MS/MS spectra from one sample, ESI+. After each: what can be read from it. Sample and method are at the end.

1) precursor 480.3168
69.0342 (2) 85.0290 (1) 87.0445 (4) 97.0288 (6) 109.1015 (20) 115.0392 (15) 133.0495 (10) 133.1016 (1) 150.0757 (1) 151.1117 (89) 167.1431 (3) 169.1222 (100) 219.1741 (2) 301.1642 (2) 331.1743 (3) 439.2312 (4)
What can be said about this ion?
C23H46NO9+; most likely C23H42O9 as [M+NH4]+. No structure assigned. A better scan would help confirm this. Retention 4.3 min.
Peaks:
m/z 169.1222 C10H17O2+
m/z 151.1117 C10H15O+
m/z 133.0495 C5H9O4+
m/z 115.0392 C5H7O3+
m/z 109.1015 C8H13+
m/z 97.0288 C5H5O2+

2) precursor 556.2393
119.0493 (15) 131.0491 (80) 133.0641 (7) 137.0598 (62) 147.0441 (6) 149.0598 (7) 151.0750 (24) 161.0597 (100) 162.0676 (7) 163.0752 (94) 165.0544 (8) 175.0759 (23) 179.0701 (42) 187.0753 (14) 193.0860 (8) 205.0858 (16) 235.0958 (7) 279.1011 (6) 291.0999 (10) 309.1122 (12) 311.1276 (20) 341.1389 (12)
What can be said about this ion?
[M+NH4]+ of C26H34O12; a weak lead is COc1cc(C(OC2OC(CO)C(O)C(O)C2O)C(CO)Oc2ccc(C=CCO)cc2OC)ccc1O or something close to it. Retention 3.9 min.
Chance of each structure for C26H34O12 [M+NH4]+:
Citrusin A, COc1cc(C=CCO)ccc1OC(CO)C(O)c1ccc(OC2OC(CO)C(O)C(O)C2O)c(OC)c1 0.30
COc1ccc(C(OC2OC(CO)C(O)C(O)C2O)C(CO)Oc2ccc(C=CCO)cc2OC)cc1O 0.13
COc1cc(C(OC2OC(CO)C(O)C(O)C2O)C(CO)Oc2ccc(C=CCO)cc2OC)ccc1O 0.11
COc1cc(C(O)C(CO)Oc2ccc(C=CCOC3OC(CO)C(O)C(O)C3O)cc2OC)ccc1O 0.07
COc1cc(C(O)C(COC2OC(CO)C(O)C(O)C2O)Oc2ccc(C=CCO)cc2OC)ccc1O 0.07
other 0.32
Peaks:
m/z 279.1011 C18H15O3+
m/z 235.0958 C13H15O4+
m/z 205.0858 C12H13O3+
m/z 193.0860 C11H13O3+
m/z 187.0753 C12H11O2+
m/z 179.0701 C10H11O3+
m/z 175.0759 C11H11O2+
m/z 165.0544 C9H9O3+
m/z 163.0752 C10H11O2+
m/z 161.0597 C10H9O2+
m/z 151.0750 C9H11O2+
m/z 149.0598 C9H9O2+
m/z 147.0441 C9H7O2+
m/z 137.0598 C8H9O2+
m/z 133.0641 C9H9O+
m/z 131.0491 C9H7O+
m/z 119.0493 C8H7O+

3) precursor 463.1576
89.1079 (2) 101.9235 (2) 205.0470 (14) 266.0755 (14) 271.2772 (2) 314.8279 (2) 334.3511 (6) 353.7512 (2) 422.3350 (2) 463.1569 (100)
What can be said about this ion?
Tentatively COc1cc(C(O)C(CO)Oc2c(OC)cc(C(O)C(O)CO)cc2OC)ccc1O (C21H28O10, [M+Na]+). A better scan would help confirm this. Retention 3.6 min.
Chance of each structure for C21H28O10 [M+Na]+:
COc1cc(C(O)C(CO)Oc2c(OC)cc(C(O)C(O)CO)cc2OC)ccc1O 0.55
other 0.45
Peaks:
m/z 463.1569 C21H28NaO10+ precursor
m/z 266.0755 C11H15NaO6+•
m/z 205.0470 C9H10NaO4+

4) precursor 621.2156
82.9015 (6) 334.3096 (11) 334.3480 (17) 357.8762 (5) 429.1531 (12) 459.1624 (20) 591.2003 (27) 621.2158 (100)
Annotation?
The ion is C28H38NaO14+. A better scan would help confirm this. Retention 3.9 min.

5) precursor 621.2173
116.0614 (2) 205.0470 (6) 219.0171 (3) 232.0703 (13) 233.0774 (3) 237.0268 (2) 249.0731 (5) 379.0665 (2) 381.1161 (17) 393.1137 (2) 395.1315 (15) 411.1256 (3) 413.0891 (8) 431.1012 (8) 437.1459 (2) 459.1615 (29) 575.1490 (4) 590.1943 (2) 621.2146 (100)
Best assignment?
[M+Na]+ of C28H38O14; a weak lead is COc1cc(C=CCO)cc(OC)c1OC(CO)C(O)c1cc(OC)c(OC2OC(CO)C(O)C(O)C2O)c(OC)c1 or something close to it. Retention 4.1 min.
Chance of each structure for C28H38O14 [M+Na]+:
COc1cc(C=CCO)cc(OC)c1OC(CO)C(O)c1cc(OC)c(OC2OC(CO)C(O)C(O)C2O)c(OC)c1 0.16
COc1cc(C(O)C(COC2OC(CO)C(O)C(O)C2O)Oc2c(OC)cc(C=CCO)cc2OC)cc(OC)c1O 0.07
COc1cc(OC(CO)C(O)c2cc(OC)c(OC3OC(CO)C(O)C(O)C3O)c(OC)c2)c(OC)cc1C=CCO 0.04
other 0.73
Peaks:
m/z 621.2146 C28H38NaO14+ precursor
m/z 459.1615 C22H28NaO9+ (loss of C6H10O5)
m/z 437.1459 C21H25O10+ (loss of C7H13NaO4)
m/z 413.0891 C12H22NaO14+
m/z 411.1256 C17H24NaO10+
m/z 395.1315 C17H24NaO9+
m/z 381.1161 C16H22NaO9+
m/z 379.0665 C17H15O10+
m/z 249.0731 C11H14NaO5+
m/z 232.0703 C11H13NaO4+•
m/z 205.0470 C9H10NaO4+

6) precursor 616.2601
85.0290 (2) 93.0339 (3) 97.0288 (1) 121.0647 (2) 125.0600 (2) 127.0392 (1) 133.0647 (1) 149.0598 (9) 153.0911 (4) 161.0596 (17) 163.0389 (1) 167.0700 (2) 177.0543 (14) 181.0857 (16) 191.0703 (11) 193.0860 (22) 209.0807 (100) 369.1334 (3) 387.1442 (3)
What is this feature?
[M+NH4]+ of C28H38O14; a weak lead is COc1cc(C=CCO)cc(OC)c1OC(CO)C(O)c1cc(OC)c(OC2OC(CO)C(O)C(O)C2O)c(OC)c1 or something close to it. Class: Lignan glycosides. Retention 4.3 min.
Chance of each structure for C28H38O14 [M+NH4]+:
COc1cc(C=CCO)cc(OC)c1OC(CO)C(O)c1cc(OC)c(OC2OC(CO)C(O)C(O)C2O)c(OC)c1 0.11
COc1cc(C(O)C(COC2OC(CO)C(O)C(O)C2O)Oc2c(OC)cc(C=CCO)cc2OC)cc(OC)c1O 0.09
COc1cc(C(O)C(CO)Oc2c(OC)cc(C=CCOC3OC(CO)C(O)C(O)C3O)cc2OC)cc(OC)c1O 0.04
COc1cc(C(O)C(COC2C(O)OC(CO)C(O)C2O)Oc2c(OC)cc(C=CCO)cc2OC)cc(OC)c1O 0.03
other 0.73
Peaks:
m/z 209.0807 C11H13O4+
m/z 193.0860 C11H13O3+
m/z 191.0703 C11H11O3+
m/z 181.0857 C10H13O3+
m/z 177.0543 C10H9O3+
m/z 161.0596 C10H9O2+
m/z 153.0911 C9H13O2+
m/z 149.0598 C9H9O2+

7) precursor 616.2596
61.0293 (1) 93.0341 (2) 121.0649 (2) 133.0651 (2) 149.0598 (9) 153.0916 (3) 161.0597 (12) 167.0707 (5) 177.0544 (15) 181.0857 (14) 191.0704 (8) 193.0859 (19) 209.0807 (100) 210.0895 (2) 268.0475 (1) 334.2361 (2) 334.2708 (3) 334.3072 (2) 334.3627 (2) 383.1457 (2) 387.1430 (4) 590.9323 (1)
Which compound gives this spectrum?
[M+NH4]+ of C28H38O14; a weak lead is COc1cc(C=CCO)cc(OC)c1OC(CO)C(O)c1cc(OC)c(OC2OC(CO)C(O)C(O)C2O)c(OC)c1 or something close to it. Class: Lignan glycosides. Retention 4.3 min.
Chance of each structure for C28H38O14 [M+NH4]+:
COc1cc(C=CCO)cc(OC)c1OC(CO)C(O)c1cc(OC)c(OC2OC(CO)C(O)C(O)C2O)c(OC)c1 0.11
COc1cc(C(O)C(COC2OC(CO)C(O)C(O)C2O)Oc2c(OC)cc(C=CCO)cc2OC)cc(OC)c1O 0.09
COc1cc(C(O)C(CO)Oc2c(OC)cc(C=CCOC3OC(CO)C(O)C(O)C3O)cc2OC)cc(OC)c1O 0.04
COc1cc(C(O)C(COC2C(O)OC(CO)C(O)C2O)Oc2c(OC)cc(C=CCO)cc2OC)cc(OC)c1O 0.03
other 0.73
Peaks:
m/z 209.0807 C11H13O4+
m/z 193.0859 C11H13O3+
m/z 191.0704 C11H11O3+
m/z 181.0857 C10H13O3+
m/z 177.0544 C10H9O3+
m/z 167.0707 C9H11O3+
m/z 161.0597 C10H9O2+
m/z 149.0598 C9H9O2+

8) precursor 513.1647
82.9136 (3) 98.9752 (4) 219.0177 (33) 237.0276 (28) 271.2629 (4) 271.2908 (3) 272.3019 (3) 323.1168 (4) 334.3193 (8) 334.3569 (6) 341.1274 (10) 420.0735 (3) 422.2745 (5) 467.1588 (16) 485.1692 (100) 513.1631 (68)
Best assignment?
Mass differences fit CO to 485.1692, CH2O2 to 467.1588. Tentative formulas, best first: C21H29N4O9S+ (score 0.13, explains 70%). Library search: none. Retention 3.5 min.

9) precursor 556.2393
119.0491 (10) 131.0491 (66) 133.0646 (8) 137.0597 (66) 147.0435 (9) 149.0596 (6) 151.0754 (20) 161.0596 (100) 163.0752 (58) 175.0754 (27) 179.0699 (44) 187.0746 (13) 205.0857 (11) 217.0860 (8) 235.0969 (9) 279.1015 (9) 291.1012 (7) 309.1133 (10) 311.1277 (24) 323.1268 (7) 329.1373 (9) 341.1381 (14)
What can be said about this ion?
[M+NH4]+ of C26H34O12; a weak lead is COc1cc(C(OC2OC(CO)C(O)C(O)C2O)C(CO)Oc2ccc(C=CCO)cc2OC)ccc1O or something close to it. Retention 3.8 min.
Chance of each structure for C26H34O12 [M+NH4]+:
Citrusin A, COc1cc(C=CCO)ccc1OC(CO)C(O)c1ccc(OC2OC(CO)C(O)C(O)C2O)c(OC)c1 0.30
COc1ccc(C(OC2OC(CO)C(O)C(O)C2O)C(CO)Oc2ccc(C=CCO)cc2OC)cc1O 0.13
COc1cc(C(OC2OC(CO)C(O)C(O)C2O)C(CO)Oc2ccc(C=CCO)cc2OC)ccc1O 0.11
COc1cc(C(O)C(CO)Oc2ccc(C=CCOC3OC(CO)C(O)C(O)C3O)cc2OC)ccc1O 0.07
COc1cc(C(O)C(COC2OC(CO)C(O)C(O)C2O)Oc2ccc(C=CCO)cc2OC)ccc1O 0.07
other 0.32
Peaks:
m/z 329.1373 C19H21O5+
m/z 291.1012 C19H15O3+
m/z 279.1015 C18H15O3+
m/z 235.0969 C13H15O4+
m/z 217.0860 C13H13O3+
m/z 205.0857 C12H13O3+
m/z 187.0746 C12H11O2+
m/z 179.0699 C10H11O3+
m/z 175.0754 C11H11O2+
m/z 163.0752 C10H11O2+
m/z 161.0596 C10H9O2+
m/z 151.0754 C9H11O2+
m/z 149.0596 C9H9O2+
m/z 147.0435 C9H7O2+
m/z 137.0597 C8H9O2+
m/z 133.0646 C9H9O+
m/z 131.0491 C9H7O+
m/z 119.0491 C8H7O+

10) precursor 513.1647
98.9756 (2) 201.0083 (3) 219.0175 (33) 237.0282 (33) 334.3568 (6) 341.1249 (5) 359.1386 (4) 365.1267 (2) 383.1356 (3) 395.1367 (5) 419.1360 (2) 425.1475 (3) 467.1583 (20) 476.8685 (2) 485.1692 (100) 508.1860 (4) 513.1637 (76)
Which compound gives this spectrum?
Mass differences fit CO to 485.1692, CH2O2 to 467.1583. Tentative formulas, best first: C29H25N2O7+ (score 0.30, explains 82%); C21H29N4O9S+ (score 0.13, explains 85%). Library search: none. Retention 3.5 min.

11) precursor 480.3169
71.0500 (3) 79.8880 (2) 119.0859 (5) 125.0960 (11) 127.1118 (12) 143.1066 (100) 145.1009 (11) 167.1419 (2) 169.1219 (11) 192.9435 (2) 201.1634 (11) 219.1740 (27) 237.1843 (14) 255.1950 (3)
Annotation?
C23H46NO9+; most likely C23H42O9 as [M+NH4]+. No structure assigned. Retention 4.1 min.
Peaks:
m/z 237.1843 C15H25O2+
m/z 219.1740 C15H23O+
m/z 201.1634 C15H21+
m/z 169.1219 C10H17O2+
m/z 145.1009 C11H13+
m/z 143.1066 C8H15O2+
m/z 127.1118 C8H15O+
m/z 125.0960 C8H13O+
m/z 119.0859 C9H11+

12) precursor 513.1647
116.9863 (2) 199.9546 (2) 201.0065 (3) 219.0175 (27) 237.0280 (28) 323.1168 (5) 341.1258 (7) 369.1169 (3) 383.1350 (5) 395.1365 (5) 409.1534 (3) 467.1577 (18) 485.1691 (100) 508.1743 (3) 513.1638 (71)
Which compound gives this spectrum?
Mass differences fit CO to 485.1691. Tentative formulas, best first: C21H29N4O9S+ (score 0.13, explains 93%). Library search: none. Retention 3.5 min.

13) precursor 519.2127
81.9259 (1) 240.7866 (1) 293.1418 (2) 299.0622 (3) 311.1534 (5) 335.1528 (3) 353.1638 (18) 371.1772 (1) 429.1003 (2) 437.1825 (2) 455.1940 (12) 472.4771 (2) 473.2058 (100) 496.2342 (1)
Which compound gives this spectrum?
Mass differences fit CH2O2 to 473.2058. Tentative formulas, best first: C29H31N2O7+ (score 0.76, explains 77%). The first would be C29H30N2O7 as [M+H]+. If C29H31N2O7+: fragment formulas: 473.2058 C28H29N2O5+, 353.1638 C24H21N2O+, 311.1534 C22H19N2+. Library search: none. Retention 4.0 min.

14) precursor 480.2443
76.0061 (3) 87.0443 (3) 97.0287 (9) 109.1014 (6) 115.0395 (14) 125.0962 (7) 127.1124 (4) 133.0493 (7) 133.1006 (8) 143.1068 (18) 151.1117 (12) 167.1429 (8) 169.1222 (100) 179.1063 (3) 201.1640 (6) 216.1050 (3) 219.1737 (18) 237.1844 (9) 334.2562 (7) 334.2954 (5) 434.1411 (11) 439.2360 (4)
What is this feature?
Ion formula probably C21H38NO11+. Retention 4.2 min.
Peaks:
m/z 237.1844 C15H25O2+
m/z 219.1737 C15H23O+
m/z 201.1640 C15H21+
m/z 169.1222 C10H17O2+
m/z 167.1429 C11H19O+
m/z 151.1117 C10H15O+
m/z 143.1068 C8H15O2+
m/z 133.1006 C10H13+
m/z 133.0493 C5H9O4+
m/z 127.1124 C8H15O+
m/z 125.0962 C8H13O+
m/z 115.0395 C5H7O3+
m/z 109.1014 C8H13+
m/z 97.0287 C5H5O2+

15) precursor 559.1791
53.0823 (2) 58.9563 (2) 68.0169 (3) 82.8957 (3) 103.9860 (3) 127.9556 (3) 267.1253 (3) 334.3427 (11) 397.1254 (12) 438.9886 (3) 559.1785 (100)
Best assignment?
Ion formula probably C26H32NaO12+. Retention 3.8 min.

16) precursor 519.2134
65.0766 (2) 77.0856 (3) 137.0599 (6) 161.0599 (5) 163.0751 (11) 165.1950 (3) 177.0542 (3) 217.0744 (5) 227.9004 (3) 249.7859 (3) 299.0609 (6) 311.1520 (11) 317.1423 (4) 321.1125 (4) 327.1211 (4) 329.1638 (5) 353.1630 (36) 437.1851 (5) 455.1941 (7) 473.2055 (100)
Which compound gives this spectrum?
Tentative formulas, best first: C29H31N2O7+ (score 0.55, explains 77%). The first would be C29H30N2O7 as [M+H]+. If C29H31N2O7+: main product ions: 473.2055 C28H29N2O5+, 437.1851 C28H25N2O3+, 329.1638 C22H21N2O+, 163.0751 C10H11O2+, 161.0599 C10H9O2+, 137.0599 C8H9O2+. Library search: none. Retention 4.1 min.

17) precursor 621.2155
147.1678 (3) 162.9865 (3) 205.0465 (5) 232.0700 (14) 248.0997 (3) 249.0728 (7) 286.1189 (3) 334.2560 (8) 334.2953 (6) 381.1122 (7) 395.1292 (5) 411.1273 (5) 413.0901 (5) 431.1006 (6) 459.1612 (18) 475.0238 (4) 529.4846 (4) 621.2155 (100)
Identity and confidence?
The ion is C28H38NaO14+. A better scan would help confirm this. Retention 4.2 min.
Peaks:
m/z 621.2155 C28H38NaO14+ precursor
m/z 459.1612 C22H28NaO9+ (loss of C6H10O5)
m/z 413.0901 C12H22NaO14+
m/z 249.0728 C11H14NaO5+
m/z 232.0700 C11H13NaO4+•
m/z 205.0465 C9H10NaO4+
m/z 162.9865 C4H3O7+

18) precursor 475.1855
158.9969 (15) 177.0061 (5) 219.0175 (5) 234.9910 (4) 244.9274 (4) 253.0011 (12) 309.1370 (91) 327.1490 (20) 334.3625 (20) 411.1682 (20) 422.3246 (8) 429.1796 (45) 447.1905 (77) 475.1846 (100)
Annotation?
Mass differences fit CO to 447.1905, CH2O2 to 429.1796, CH2O2 + H2O to 411.1682. Formula: undetermined. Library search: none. Retention 3.8 min.

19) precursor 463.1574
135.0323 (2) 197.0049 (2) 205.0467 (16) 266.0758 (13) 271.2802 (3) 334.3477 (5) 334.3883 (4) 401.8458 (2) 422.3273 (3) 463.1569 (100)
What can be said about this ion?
Tentatively COc1cc(C(O)C(CO)Oc2c(OC)cc(C(O)C(O)CO)cc2OC)ccc1O (C21H28O10, [M+Na]+). A better scan would help confirm this. Retention 3.5 min.
Chance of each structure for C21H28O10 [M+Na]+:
COc1cc(C(O)C(CO)Oc2c(OC)cc(C(O)C(O)CO)cc2OC)ccc1O 0.55
other 0.45
Peaks:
m/z 463.1569 C21H28NaO10+ precursor
m/z 266.0758 C11H15NaO6+•
m/z 205.0467 C9H10NaO4+
m/z 197.0049 C6H6NaO6+

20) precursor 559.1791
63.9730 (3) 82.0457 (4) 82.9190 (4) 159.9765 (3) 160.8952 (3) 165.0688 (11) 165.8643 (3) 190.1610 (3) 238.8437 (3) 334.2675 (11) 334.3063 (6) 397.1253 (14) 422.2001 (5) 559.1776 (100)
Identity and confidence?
Ion formula probably C26H32NaO12+. Retention 4.0 min.

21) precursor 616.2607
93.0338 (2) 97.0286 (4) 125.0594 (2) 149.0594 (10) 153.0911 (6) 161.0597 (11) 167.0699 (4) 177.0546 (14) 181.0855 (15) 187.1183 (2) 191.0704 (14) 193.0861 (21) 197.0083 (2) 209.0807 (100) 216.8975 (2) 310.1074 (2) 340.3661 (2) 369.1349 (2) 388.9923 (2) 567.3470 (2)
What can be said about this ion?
[M+NH4]+ of C28H38O14; a weak lead is COc1cc(C=CCO)cc(OC)c1OC(CO)C(O)c1cc(OC)c(OC2OC(CO)C(O)C(O)C2O)c(OC)c1 or something close to it. Class: Lignan glycosides. Retention 4.2 min.
Chance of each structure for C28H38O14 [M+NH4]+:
COc1cc(C=CCO)cc(OC)c1OC(CO)C(O)c1cc(OC)c(OC2OC(CO)C(O)C(O)C2O)c(OC)c1 0.11
COc1cc(C(O)C(COC2OC(CO)C(O)C(O)C2O)Oc2c(OC)cc(C=CCO)cc2OC)cc(OC)c1O 0.09
COc1cc(C(O)C(CO)Oc2c(OC)cc(C=CCOC3OC(CO)C(O)C(O)C3O)cc2OC)cc(OC)c1O 0.04
COc1cc(C(O)C(COC2C(O)OC(CO)C(O)C2O)Oc2c(OC)cc(C=CCO)cc2OC)cc(OC)c1O 0.03
other 0.73
Peaks:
m/z 209.0807 C11H13O4+
m/z 193.0861 C11H13O3+
m/z 191.0704 C11H11O3+
m/z 181.0855 C10H13O3+
m/z 177.0546 C10H9O3+
m/z 161.0597 C10H9O2+
m/z 153.0911 C9H13O2+
m/z 149.0594 C9H9O2+

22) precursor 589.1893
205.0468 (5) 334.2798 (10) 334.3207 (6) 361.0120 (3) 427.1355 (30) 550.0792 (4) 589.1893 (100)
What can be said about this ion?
Ion formula probably C27H34NaO13+. Retention 4.1 min.
Chance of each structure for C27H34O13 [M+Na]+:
COc1cc(CC2C(=O)OCC2C(O)c2cc(OC)c(OC3OC(CO)C(O)C(O)C3O)c(OC)c2)ccc1O 0.36
other 0.64
Peaks:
m/z 589.1893 C27H34NaO13+ precursor
m/z 427.1355 C21H24NaO8+ (loss of C6H10O5)
m/z 205.0468 C9H10NaO4+

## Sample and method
Sample origin: Tanacetum parthenium
MS platform: Orbitrap Fusion
Material: flower
Setting: botanical garden, adult live plants
Dataset: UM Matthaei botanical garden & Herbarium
